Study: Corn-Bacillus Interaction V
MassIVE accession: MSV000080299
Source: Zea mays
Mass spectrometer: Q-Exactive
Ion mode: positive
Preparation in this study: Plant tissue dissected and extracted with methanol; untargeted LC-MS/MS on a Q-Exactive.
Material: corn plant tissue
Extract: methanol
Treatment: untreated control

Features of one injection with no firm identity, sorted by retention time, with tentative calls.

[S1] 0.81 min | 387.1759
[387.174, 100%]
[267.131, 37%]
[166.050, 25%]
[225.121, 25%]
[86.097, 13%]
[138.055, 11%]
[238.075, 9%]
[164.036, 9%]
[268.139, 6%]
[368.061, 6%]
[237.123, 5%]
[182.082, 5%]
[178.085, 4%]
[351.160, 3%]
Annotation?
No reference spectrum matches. No formula scored well. Fragments with one fitting formula: 138.055 C7H8NO2+, 86.097 C5H12N+.

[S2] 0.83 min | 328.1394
[168.029, 100%] (C7H6NO4+ loss of C8H16O3)
[120.081, 52%] (C8H10N+)
[166.086, 46%] (C9H12NO2+ loss of C6H10O5)
[210.113, 28%] (C11H16NO3+ loss of C4H6O4)
[162.092, 27%] (C10H12NO+ loss of C5H10O6)
[208.097, 20%] (C11H14NO3+ loss of C4H8O4)
[85.029, 19%] (C4H5O2+)
[97.029, 16%] (C5H5O2+)
[292.123, 15%]
[143.032, 13%]
[264.123, 13%] (C14H18NO4+ loss of CH2O2 + H2O)
[310.133, 9%]
[132.083, 8%]
[126.093, 7%]
What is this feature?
Likely formula C15H21NO7 ([M+H]+, ion C15H22NO7+). Estimated probability 0.86.

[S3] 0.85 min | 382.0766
[185.042, 100%] (C6H10NaO5+ loss of C8H7NO5)
[231.047, 37%] (C7H12NaO7+ loss of C7H5NO3)
[263.091, 34%]
[138.055, 32%] (C7H8NO2+)
[382.077, 32%] (C14H17NNaO10+ precursor)
[139.039, 28%] (C7H7O3+)
[291.086, 25%]
[203.055, 25%] (C8H11O6+ loss of C6H6NNaO4)
[203.073, 17%]
[166.053, 16%]
[259.064, 10%]
[186.046, 10%]
[110.060, 10%] (C6H8NO+)
[175.076, 8%] (C11H11O2+)
Identity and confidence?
Ion formula probably C14H17NNaO10+. Another ion of the same compound would help confirm this. Estimated probability 0.67.

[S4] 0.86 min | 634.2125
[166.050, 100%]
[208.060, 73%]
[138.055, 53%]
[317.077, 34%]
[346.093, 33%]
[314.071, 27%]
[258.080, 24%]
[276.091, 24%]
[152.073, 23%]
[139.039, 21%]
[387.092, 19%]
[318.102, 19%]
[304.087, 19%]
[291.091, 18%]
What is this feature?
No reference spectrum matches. No formula scored well. Fragments with one fitting formula: 139.039 C7H7O3+, 138.055 C7H8NO2+.

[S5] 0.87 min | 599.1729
[166.050, 100%] (C8H8NO3+)
[138.055, 61%] (C7H8NO2+)
[208.060, 52%] (C10H10NO4+)
[258.080, 35%] (C17H10N2O+•)
[317.077, 33%]
[152.071, 31%] (C8H10NO2+)
[276.090, 22%]
[286.075, 20%]
[290.106, 20%]
[346.100, 20%] (C10H20NO12+)
[314.072, 19%] (C9H16NO11+)
[263.095, 19%] (C17H13NO2+•)
[139.041, 18%]
[318.101, 18%]
Which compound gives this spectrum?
Ion formula probably C23H32N2NaO15+. Another ion of the same compound would help confirm this. Estimated probability 0.68.

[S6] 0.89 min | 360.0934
[180.029, 100%] (C8H6NO4+ loss of C6H12O6)
[152.034, 52%] (C7H6NO3+)
[198.040, 14%] (C8H8NO5+ loss of C6H10O5)
[164.034, 14%] (C8H6NO3+ loss of C6H12O7)
[181.033, 10%]
[96.044, 6%] (C5H6NO+)
[182.046, 6%] (C8H8NO4+ loss of C6H10O6)
[153.038, 5%]
[85.029, 4%] (C4H5O2+)
[124.039, 3%]
[127.039, 3%]
[81.034, 3%]
[136.040, 3%]
[109.028, 2%]
Which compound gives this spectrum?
Tentatively TRIBOA-glucoside, O=C1C(OC2OC(CO)C(O)C(O)C2O)Oc2cc(O)ccc2N1O or a related isomer (C14H17NO10, [M+H]+). Estimated probability 0.54.
Structure candidates for C14H17NO10 [M+H]+, most likely first: TRIBOA-glucoside, O=C1C(OC2OC(CO)C(O)C(O)C2O)Oc2cc(O)ccc2N1O: 0.54; something else: 0.46

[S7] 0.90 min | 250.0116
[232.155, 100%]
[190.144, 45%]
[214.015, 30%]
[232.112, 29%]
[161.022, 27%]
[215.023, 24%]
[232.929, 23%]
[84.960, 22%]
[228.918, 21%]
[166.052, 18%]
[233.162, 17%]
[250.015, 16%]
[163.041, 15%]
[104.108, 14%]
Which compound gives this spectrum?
Ion formula probably C9H9KNO5+. Another ion of the same compound would help confirm this. Much of the strong signal is not assigned to this ion.

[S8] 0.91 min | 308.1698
[290.160, 100%] (C13H24NO6+ loss of H2O)
[272.149, 95%] (C13H22NO5+ loss of 2 H2O)
[146.118, 43%] (C7H16NO2+ loss of C6H10O5)
[292.093, 42%]
[86.097, 30%] (C5H12N+)
[230.139, 19%] (C11H20NO4+ loss of C2H6O3)
[291.163, 18%]
[273.152, 17%]
[102.055, 16%] (C4H8NO2+)
[237.087, 14%]
[212.128, 14%] (C11H18NO3+ loss of C2H8O4)
[224.128, 13%] (C12H18NO3+ loss of CH8O4)
[127.041, 10%]
[308.168, 10%] (C13H26NO7+ precursor)
What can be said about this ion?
Likely formula C13H25NO7 ([M+H]+, ion C13H26NO7+). This scan alone may not settle the call. Estimated probability 0.84.

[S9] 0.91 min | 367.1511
[229.097, 100%] (C13H13N2O2+ loss of C4H10O5)
[188.071, 95%] (C11H10NO2+ loss of C6H13NO5)
[349.140, 59%] (C17H21N2O6+ loss of H2O)
[332.119, 55%]
[146.060, 51%] (C9H8NO+)
[156.081, 45%] (C11H10N+)
[144.081, 39%] (C10H10N+)
[138.055, 32%] (C7H8NO2+)
[276.123, 28%] (C15H18NO4+ loss of C2H5NO3)
[258.112, 26%] (C15H16NO3+ loss of C2H7NO4)
[130.065, 25%] (C9H8N+)
[331.130, 20%] (C17H19N2O5+ loss of 2 H2O)
[230.104, 19%]
[202.089, 18%]
What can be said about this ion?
[M+H]+ of C17H22N2O7; probably 1-beta-D-Glucopyranosyl-L-tryptophan, NC(Cc1cn(C2OC(CO)C(O)C(O)C2O)c2ccccc12)C(=O)O or a near isomer. Estimated probability 0.84.
Structure candidates for C17H22N2O7 [M+H]+, most likely first: Tryptophan 2-C-mannoside, NC(Cc1c(C2OC(CO)C(O)C(O)C2O)[nH]c2ccccc12)C(=O)O: 0.30; 1-beta-D-Glucopyranosyl-L-tryptophan, NC(Cc1cn(C2OC(CO)C(O)C(O)C2O)c2ccccc12)C(=O)O: 0.22; O=C(O)C1Cc2c([nH]c3ccccc23)C(C(O)C(O)C(O)C(O)CO)N1: 0.03; something else: 0.45

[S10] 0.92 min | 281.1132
[193.097, 100%] (C10H13N2O2+ loss of C3H4O3)
[164.071, 62%] (C9H10NO2+ loss of C4H7NO3)
[194.081, 35%] (C10H12NO3+ loss of C3H5NO2)
[204.066, 34%] (C11H10NO3+ loss of C2H7NO2)
[281.113, 33%] (C13H17N2O5+ precursor)
[176.071, 31%] (C10H10NO2+ loss of C3H7NO3)
[221.092, 16%] (C11H13N2O3+ loss of C2H4O2)
[249.087, 15%] (C12H13N2O4+ loss of CH4O)
[194.100, 15%]
[147.044, 14%] (C9H7O2+ loss of C4H10N2O3)
[161.060, 12%] (C10H9O2+ loss of C3H8N2O3)
[220.084, 12%] (C11H12N2O3+•)
[148.076, 7%] (C9H10NO+ loss of C4H7NO4)
[165.074, 6%]
What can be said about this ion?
Ion formula probably C13H17N2O5+. Estimated probability 0.61.

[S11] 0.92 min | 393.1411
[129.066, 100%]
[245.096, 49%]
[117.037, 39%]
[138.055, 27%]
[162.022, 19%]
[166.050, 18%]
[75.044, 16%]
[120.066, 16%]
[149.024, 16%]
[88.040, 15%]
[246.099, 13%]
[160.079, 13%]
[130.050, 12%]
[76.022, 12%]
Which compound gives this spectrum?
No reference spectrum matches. No formula scored well. Fragments with one fitting formula: 138.055 C7H8NO2+, 130.050 C5H8NO3+, 129.066 C5H9N2O2+, 120.066 C4H10NO3+, 88.040 C3H6NO2+, 75.044 C3H7O2+.

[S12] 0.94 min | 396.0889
[396.091, 100%] (C15H19NNaO10+ precursor)
[231.047, 65%] (C7H12NaO7+ loss of C8H7NO3)
[138.055, 25%] (C7H8NO2+)
[203.073, 18%] (C15H9N+•)
[185.042, 16%] (C6H10NaO5+)
[161.021, 16%] (C7H6NaO3+)
[139.039, 14%] (C7H7O3+)
[166.050, 13%] (C8H8NO3+)
[160.037, 13%] (C7H7NNaO2+)
[203.055, 13%] (C8H11O6+ loss of C7H8NNaO4)
[259.059, 10%] (C14H11O5+ loss of CH8NNaO5)
[234.041, 8%] (C11H8NO5+ loss of C4H11NaO5)
[258.080, 8%]
[263.093, 7%]
What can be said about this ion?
Tentatively DIMBOA + O-Hex, COc1ccc2c(c1)OC(OC1OC(CO)C(O)C(O)C1O)C(=O)N2O or a related isomer (C15H19NO10, [M+Na]+). Estimated probability 0.64.
Structure candidates for C15H19NO10 [M+Na]+, most likely first: DIMBOA + O-Hex, COc1ccc2c(c1)OC(OC1OC(CO)C(O)C(O)C1O)C(=O)N2O: 0.64; something else: 0.36

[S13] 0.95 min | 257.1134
[166.050, 100%] (C8H8NO3+ loss of C3H9NO2)
[163.039, 89%] (C9H7O3+ loss of C2H10N2O2)
[138.055, 50%] (C7H8NO2+ loss of C4H9NO3)
[89.060, 32%] (C4H9O2+ loss of C7H8N2O3)
[123.117, 29%] (C9H15+ loss of C2H2N2O5)
[133.088, 23%] (C9H11N+•)
[185.015, 19%]
[239.153, 17%]
[167.055, 16%]
[84.961, 15%]
[86.097, 14%] (C5H12N+ loss of C6H5NO5)
[110.061, 13%]
[112.088, 13%]
[140.070, 12%]
Annotation?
Ion formula probably C11H17N2O5+. This scan alone may not settle the call. Estimated probability 0.75.

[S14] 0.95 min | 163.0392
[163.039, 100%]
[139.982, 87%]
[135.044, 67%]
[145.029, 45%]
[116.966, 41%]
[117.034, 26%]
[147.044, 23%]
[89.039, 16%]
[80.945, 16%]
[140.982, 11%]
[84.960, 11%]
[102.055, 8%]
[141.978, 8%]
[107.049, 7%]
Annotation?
Ion formula probably C9H7O3+.

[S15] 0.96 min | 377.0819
[180.029, 100%]
[377.085, 72%] (C16H18NaO9+ precursor)
[215.053, 47%] (C7H12NaO6+ loss of C9H6O3)
[233.027, 39%] (C6H10NaO8+ loss of C10H8O)
[163.039, 34%] (C9H7O3+)
[147.044, 32%] (C9H7O2+)
[152.034, 23%]
[185.021, 22%] (C9H6NaO3+ loss of C7H12O6)
[198.040, 20%]
[199.063, 17%]
[197.045, 14%] (C9H9O5+ loss of C7H9NaO4)
[169.026, 14%] (C9H6NaO2+)
[181.033, 12%]
[155.073, 11%]
Which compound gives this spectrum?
Ion formula probably C16H18NaO9+. Estimated probability 0.83.

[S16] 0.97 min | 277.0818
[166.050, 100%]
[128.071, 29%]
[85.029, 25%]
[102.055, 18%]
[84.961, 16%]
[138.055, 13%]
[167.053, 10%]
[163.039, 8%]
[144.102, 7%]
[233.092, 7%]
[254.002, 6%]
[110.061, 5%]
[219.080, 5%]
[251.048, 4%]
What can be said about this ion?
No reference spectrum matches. Ranked ion formulas (unconfirmed): C13H13N2O5+ (score 0.96, explains 57%). Top candidate: [M+H]+ of C13H12N2O5. Under C13H13N2O5+: peaks explained: 233.092 C12H13N2O3+, 166.050 C8H8NO3+, 163.039 C9H7O3+, 138.055 C7H8NO2+, 102.055 C4H8NO2+, 85.029 C4H5O2+.

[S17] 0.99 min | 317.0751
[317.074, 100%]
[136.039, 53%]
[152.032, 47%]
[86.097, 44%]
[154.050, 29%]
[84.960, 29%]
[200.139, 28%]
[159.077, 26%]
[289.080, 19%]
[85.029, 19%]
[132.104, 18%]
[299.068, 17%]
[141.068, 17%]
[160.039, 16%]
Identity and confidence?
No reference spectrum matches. Ranked ion formulas (unconfirmed): C13H14N2NaO6+ (score 0.12, explains 68%); C8H18N2O9P+ (score 0.08, explains 64%). Neutral losses: CO to 289.080. Fragments with one fitting formula: 159.077 C6H11N2O3+, 154.050 C7H8NO3+, 86.097 C5H12N+, 85.029 C4H5O2+.

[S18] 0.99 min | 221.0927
[204.066, 100%] (C11H10NO3+ loss of NH3)
[221.092, 72%] (C11H13N2O3+ precursor)
[172.133, 28%]
[161.060, 22%] (C10H9O2+ loss of CH4N2O)
[205.069, 17%]
[176.071, 16%] (C10H10NO2+ loss of CH3NO)
[133.065, 10%] (C9H9O+ loss of C2H4N2O2)
[120.081, 9%] (C8H10N+ loss of C3H3NO3)
[190.144, 9%]
[178.123, 9%]
[204.100, 9%]
[147.044, 8%] (C9H7O2+ loss of C2H6N2O)
[148.039, 8%] (C8H6NO2+ loss of C3H7NO)
[144.139, 8%]
Best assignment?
Ion formula probably C11H13N2O3+. Estimated probability 0.78.
Structure candidates for C11H12N2O3 [M+H]+, most likely first: 5-hydroxy-l-tryptophan, NC(Cc1c[nH]c2ccc(O)cc12)C(=O)O: 0.22; something else: 0.78

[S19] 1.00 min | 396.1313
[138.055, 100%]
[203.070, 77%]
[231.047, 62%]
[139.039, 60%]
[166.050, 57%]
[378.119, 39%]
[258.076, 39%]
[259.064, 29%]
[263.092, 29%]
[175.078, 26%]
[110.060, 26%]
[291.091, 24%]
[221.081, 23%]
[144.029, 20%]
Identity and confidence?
Reads as calcium adduct ion (CaC15H27NO7Na+). Estimated probability 0.64.

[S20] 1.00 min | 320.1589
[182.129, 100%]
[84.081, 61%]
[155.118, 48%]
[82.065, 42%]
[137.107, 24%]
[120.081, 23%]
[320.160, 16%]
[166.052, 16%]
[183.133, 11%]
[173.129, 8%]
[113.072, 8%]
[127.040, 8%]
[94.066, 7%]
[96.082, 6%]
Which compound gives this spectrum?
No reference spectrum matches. No formula scored well. Fragments with one fitting formula: 173.129 C8H17N2O2+, 155.118 C8H15N2O+, 137.107 C8H13N2+, 120.081 C8H10N+, 84.081 C5H10N+, 82.065 C5H8N+.

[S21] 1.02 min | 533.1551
[196.043, 100%] (C9H10NO2S+)
[177.033, 97%]
[210.022, 45%] (C9H8NO3S+)
[198.022, 37%] (C8H8NO3S+)
[299.069, 37%] (C12H15N2O5S+)
[251.053, 32%] (C16H11OS+)
[130.050, 25%] (C5H8NO3+)
[354.076, 16%] (C14H16N3O6S+ loss of C6H13NO5)
[166.050, 15%] (C8H8NO3+)
[170.027, 12%] (C7H8NO2S+)
[231.044, 11%]
[337.055, 11%]
[233.059, 11%]
[197.049, 11%]
Best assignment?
Likely formula C20H28N4O11S ([M+H]+, ion C20H29N4O11S+). Estimated probability 0.81.

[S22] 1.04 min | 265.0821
[265.082, 100%] (C12H13N2O5+ precursor)
[166.050, 64%] (C8H8NO3+ loss of C4H5NO2)
[99.092, 13%]
[234.038, 11%]
[178.052, 9%]
[138.057, 7%]
[100.039, 7%] (C4H6NO2+ loss of C8H7NO3)
[221.096, 7%]
[140.073, 6%]
[167.054, 6%]
[125.073, 6%]
[110.060, 4%] (C6H8NO+ loss of C6H5NO4)
[98.975, 3%]
[177.057, 3%]
What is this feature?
Likely formula C12H12N2O5 ([M+H]+, ion C12H13N2O5+). This scan alone may not settle the call. Estimated probability 0.82.

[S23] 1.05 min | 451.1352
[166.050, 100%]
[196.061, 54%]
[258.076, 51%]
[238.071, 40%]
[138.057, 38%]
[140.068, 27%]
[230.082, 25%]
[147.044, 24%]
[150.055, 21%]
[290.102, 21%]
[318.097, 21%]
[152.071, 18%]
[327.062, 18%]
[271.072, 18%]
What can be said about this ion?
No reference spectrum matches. No formula scored well. Neutral losses: C6H12O6 to 271.072. Fragments with one fitting formula: 152.071 C8H10NO2+.

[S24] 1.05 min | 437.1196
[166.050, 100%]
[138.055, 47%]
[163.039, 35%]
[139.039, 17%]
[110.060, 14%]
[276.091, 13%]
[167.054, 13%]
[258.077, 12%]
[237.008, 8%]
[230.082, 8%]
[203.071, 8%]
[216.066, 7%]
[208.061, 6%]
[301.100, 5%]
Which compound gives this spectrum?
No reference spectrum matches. No formula scored well. Fragments with one fitting formula: 139.039 C7H7O3+, 138.055 C7H8NO2+, 110.060 C6H8NO+.

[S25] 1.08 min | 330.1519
[330.153, 100%] (C13H25NNaO7+ precursor)
[168.066, 69%] (C8H10NO3+ loss of C5H15NaO4)
[110.060, 63%] (C6H8NO+)
[210.110, 60%] (C9H17NNaO3+ loss of C4H8O4)
[169.052, 49%]
[86.097, 35%] (C5H12N+)
[143.032, 23%] (C4H8NaO4+ loss of C9H17NO3)
[166.050, 23%] (C8H8NO3+ loss of C5H17NaO4)
[125.060, 20%] (C7H9O2+)
[168.100, 15%] (C7H15NNaO2+ loss of C6H10O5)
[261.054, 14%]
[116.071, 14%] (C5H10NO2+)
[85.029, 11%] (C4H5O2+)
[111.045, 11%]
What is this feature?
Ion formula probably C13H25NNaO7+. This scan alone may not settle the call. Estimated probability 0.84.

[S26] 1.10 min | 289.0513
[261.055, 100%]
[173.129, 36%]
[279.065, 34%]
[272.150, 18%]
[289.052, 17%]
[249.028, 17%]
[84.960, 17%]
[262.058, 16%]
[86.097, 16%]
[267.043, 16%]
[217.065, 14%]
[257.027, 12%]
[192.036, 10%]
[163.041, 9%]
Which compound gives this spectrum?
Reads as iron adduct ion (FeC14H17O3+). This scan alone may not settle the call. Estimated probability 0.80.

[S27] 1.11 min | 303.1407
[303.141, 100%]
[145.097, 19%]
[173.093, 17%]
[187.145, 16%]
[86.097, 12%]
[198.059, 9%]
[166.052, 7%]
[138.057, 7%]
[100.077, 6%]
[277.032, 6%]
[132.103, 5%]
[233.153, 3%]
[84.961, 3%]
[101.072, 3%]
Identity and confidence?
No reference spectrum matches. No formula scored well. Fragments with one fitting formula: 86.097 C5H12N+.

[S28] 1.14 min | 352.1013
[352.101, 100%] (C14H19NNaO8+ precursor)
[190.048, 19%] (C8H9NNaO3+ loss of C6H10O5)
[185.042, 4%] (C6H10NaO5+ loss of C8H9NO3)
[191.053, 2%]
[191.034, 1%]
Which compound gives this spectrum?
Likely formula C14H19NO8 ([M+Na]+, ion C14H19NNaO8+). Estimated probability 0.71.
Structure candidates for C14H19NO8 [M+Na]+, most likely first: Lithospermoside, N#CC=C1C=CC(O)C(O)C1OC1OC(CO)C(O)C(O)C1O: 0.10; something else: 0.90

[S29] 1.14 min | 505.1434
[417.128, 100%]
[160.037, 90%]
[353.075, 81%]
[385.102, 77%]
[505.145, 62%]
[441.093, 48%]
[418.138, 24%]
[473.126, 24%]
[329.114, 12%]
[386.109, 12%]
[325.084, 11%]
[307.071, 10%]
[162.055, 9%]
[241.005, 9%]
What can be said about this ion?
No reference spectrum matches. No formula scored well.
